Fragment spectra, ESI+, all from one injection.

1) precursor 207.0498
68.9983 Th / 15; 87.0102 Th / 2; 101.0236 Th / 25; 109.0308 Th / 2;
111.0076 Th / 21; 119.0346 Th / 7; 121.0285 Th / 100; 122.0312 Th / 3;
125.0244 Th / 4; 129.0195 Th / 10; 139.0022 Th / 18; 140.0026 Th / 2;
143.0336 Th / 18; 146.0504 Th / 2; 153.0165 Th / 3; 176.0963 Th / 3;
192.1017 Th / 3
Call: C7H11O7+; most likely C7H10O7 as [M+H]+. No structure assigned. Retention 27 s.

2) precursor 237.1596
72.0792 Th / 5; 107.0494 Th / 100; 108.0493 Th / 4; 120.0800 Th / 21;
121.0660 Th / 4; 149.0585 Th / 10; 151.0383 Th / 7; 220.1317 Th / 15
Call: [M+H]+ of C13H20N2O2, probably N-(4-aminobutyl)-3-(4-hydroxyphenyl)propanimidic acid, NCCCCNC(=O)CCc1ccc(O)cc1. Retention 38 s.
Candidates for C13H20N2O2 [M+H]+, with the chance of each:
- N-(4-aminobutyl)-3-(4-hydroxyphenyl)propanimidic acid, NCCCCNC(=O)CCc1ccc(O)cc1: 0.74
- not listed: 0.26
Peak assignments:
- 107.0494 = C7H7O+ hydroxybenzyl
- 120.0800 = C8H10N+
- 220.1317 = C13H18NO2+ loss of NH3

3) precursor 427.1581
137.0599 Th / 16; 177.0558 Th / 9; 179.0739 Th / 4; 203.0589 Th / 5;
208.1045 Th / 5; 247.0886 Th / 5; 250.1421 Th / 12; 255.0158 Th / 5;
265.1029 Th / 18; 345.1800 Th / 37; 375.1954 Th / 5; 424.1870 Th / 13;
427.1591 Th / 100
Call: Composition C18H28NaO10+; not identified further. This ion alone may not settle the call. Retention 59 s.

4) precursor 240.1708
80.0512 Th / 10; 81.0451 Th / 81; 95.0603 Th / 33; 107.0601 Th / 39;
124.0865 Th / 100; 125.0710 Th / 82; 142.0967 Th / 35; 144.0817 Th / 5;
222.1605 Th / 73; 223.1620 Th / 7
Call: [M+H]+ of C12H21N3O2, probably CCCCCC(=O)NC(CO)Cc1cnc[nH]1. Likely class: Fatty Acyls. Retention 69 s.
Candidates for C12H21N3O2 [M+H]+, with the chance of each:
- CCCCCC(=O)NC(CO)Cc1cnc[nH]1: 0.73
- not listed: 0.27
Peak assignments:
- 81.0451 = C4H5N2+
- 95.0603 = C5H7N2+
- 107.0601 = C6H7N2+
- 124.0865 = C6H10N3+
- 125.0710 = C6H9N2O+
- 142.0967 = C6H12N3O+ loss of C6H10O
- 222.1605 = C12H20N3O+ loss of H2O

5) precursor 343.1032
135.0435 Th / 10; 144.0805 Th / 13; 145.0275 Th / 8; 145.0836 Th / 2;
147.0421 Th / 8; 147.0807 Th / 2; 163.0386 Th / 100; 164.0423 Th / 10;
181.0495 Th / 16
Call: [M+H]+ of C15H18O9; a weak lead is Caffeic acid hexoside, O=C(C=Cc1ccc(O)c(O)c1)OC1OC(CO)C(O)C(O)C1O or something close to it. Retention 69 s.
Candidates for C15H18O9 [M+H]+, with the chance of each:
- Caffeic acid hexoside, O=C(C=Cc1ccc(O)c(O)c1)OC1OC(CO)C(O)C(O)C1O: 0.59
- Caffeic acid 3-glucoside, O=C(O)C=Cc1ccc(O)c(OC2OC(CO)C(O)C(O)C2O)c1: 0.04
- not listed: 0.37
Peak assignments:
- 135.0435 = C8H7O2+
- 145.0275 = C9H5O2+
- 163.0386 = C9H7O3+
- 181.0495 = C9H9O4+

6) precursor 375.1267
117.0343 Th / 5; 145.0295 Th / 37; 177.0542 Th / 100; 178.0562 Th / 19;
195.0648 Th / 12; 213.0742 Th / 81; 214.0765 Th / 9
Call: Losses from the precursor: C6H10O5 to 213.0742, C6H12O6 to 195.0648. No confident formula. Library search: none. Retention 110 s.

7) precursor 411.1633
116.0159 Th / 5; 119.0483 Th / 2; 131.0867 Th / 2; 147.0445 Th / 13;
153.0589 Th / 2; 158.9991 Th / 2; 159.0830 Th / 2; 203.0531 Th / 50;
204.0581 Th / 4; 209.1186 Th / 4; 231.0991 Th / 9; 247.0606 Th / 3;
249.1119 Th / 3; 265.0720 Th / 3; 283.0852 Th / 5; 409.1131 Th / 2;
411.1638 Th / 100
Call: C18H28NaO9+; most likely C18H28O9 as [M+Na]+. No structure assigned. A better scan would help confirm this. Retention 167 s.
Peak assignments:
- 119.0483 = C8H7O+
- 147.0445 = C9H7O2+
- 203.0531 = C6H12NaO6+
- 231.0991 = C12H16NaO3+
- 249.1119 = C14H17O4+
- 411.1638 = C18H28NaO9+ precursor

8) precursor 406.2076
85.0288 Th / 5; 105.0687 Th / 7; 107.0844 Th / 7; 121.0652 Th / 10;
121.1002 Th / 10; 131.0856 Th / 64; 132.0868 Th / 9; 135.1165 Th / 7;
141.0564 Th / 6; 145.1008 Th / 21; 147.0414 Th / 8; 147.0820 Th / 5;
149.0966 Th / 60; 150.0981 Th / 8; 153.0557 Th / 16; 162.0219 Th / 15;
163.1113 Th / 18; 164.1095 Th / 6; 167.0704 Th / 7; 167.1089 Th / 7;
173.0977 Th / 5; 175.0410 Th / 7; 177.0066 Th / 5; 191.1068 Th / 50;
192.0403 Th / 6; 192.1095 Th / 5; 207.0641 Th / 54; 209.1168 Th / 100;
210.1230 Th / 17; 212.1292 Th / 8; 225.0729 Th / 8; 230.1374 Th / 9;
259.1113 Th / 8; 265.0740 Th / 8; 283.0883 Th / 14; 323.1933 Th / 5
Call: [M+NH4]+ of C18H28O9; a weak lead is 12:4+3O fatty acyl hexoside, O=C(O)CC1CCC(=O)C1CC=CCCOC1OC(CO)C(O)C(O)C1O or something close to it. Likely class: Fatty Acyls. Retention 168 s.
Peak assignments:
- 85.0288 = C4H5O2+
- 107.0844 = C8H11+
- 121.0652 = C8H9O+
- 121.1002 = C9H13+
- 131.0856 = C10H11+
- 135.1165 = C10H15+
- 145.1008 = C11H13+
- 149.0966 = C10H13O+
- 163.1113 = C11H15O+
- 167.0704 = C9H11O3+
- 191.1068 = C12H15O2+
- 207.0641 = C11H11O4+
- 209.1168 = C12H17O3+
- 212.1292 = C11H18NO3+
- 230.1374 = C11H20NO4+

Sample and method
Source given for the study: food metagenome
Acquired on: maXis
Preparation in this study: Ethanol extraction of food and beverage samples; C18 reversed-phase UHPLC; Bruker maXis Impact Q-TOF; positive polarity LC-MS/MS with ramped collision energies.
Material: food and beverage
Method: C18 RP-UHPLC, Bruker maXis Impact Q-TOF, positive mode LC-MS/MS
Extract: ethanol
Study: Global Foodomics dataset 3500
